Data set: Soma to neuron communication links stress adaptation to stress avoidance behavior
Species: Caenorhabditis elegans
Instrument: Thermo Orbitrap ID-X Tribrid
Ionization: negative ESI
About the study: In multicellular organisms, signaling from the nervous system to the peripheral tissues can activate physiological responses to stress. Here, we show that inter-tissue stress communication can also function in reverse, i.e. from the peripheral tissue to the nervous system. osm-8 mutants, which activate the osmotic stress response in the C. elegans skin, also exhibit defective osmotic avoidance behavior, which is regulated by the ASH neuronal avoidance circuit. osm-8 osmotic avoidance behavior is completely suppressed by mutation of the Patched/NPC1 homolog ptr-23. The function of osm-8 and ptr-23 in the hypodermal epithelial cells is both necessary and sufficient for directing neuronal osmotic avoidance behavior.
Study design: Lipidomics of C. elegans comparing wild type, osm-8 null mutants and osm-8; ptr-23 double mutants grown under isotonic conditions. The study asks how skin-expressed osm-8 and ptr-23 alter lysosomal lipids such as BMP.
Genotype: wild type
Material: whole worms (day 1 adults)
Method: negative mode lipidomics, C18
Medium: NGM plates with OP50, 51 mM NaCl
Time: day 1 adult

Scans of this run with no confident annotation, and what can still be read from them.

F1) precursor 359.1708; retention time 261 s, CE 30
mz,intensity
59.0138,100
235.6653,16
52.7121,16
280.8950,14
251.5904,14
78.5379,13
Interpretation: Composition C17H27O8-; not identified further. A better scan would help confirm this. The spectrum may be mixed.
Assigned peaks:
- 59.0138 = C2H3O2-

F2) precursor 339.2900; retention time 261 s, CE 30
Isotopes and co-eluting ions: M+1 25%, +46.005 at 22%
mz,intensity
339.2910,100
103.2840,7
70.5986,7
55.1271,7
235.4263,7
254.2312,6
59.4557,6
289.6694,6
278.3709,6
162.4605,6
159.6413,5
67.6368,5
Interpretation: Ion formula probably C21H39O3-. A better scan would help confirm this.

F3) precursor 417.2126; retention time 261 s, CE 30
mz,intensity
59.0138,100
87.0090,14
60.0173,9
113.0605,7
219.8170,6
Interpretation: Composition C20H33O9-; not identified further. A better scan would help confirm this. The spectrum may be mixed.
Assigned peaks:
- 113.0605 = C6H9O2-
- 87.0090 = C3H3O3-
- 59.0138 = C2H3O2-

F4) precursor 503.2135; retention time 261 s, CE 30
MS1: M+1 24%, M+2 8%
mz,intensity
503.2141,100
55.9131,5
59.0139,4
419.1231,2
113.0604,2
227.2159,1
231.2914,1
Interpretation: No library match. No confident formula.

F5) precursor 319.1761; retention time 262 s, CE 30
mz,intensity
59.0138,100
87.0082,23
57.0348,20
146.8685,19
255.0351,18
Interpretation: Ion formula probably C15H27O7-. A better scan would help confirm this. The spectrum may be mixed.
Assigned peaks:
- 87.0082 = C3H3O3-
- 59.0138 = C2H3O2-
- 57.0348 = C3H5O-

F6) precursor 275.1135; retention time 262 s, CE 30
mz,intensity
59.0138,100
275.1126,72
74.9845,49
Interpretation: Composition C12H19O7-; not identified further. A better scan would help confirm this. The spectrum may be mixed.
Assigned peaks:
- 275.1126 = C12H19O7- (precursor)
- 59.0138 = C2H3O2-

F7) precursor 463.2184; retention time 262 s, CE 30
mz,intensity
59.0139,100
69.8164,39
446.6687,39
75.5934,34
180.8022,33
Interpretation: Ion formula probably C21H35O11-. This ion alone may not settle the call. Much of the strong signal is not assigned to this ion. The spectrum may be mixed.

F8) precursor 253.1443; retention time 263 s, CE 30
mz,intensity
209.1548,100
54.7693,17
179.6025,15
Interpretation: Composition C14H21O4-; not identified further. A better scan would help confirm this. The spectrum may be mixed.
Assigned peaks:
- 209.1548 = C13H21O2- loss of CO2
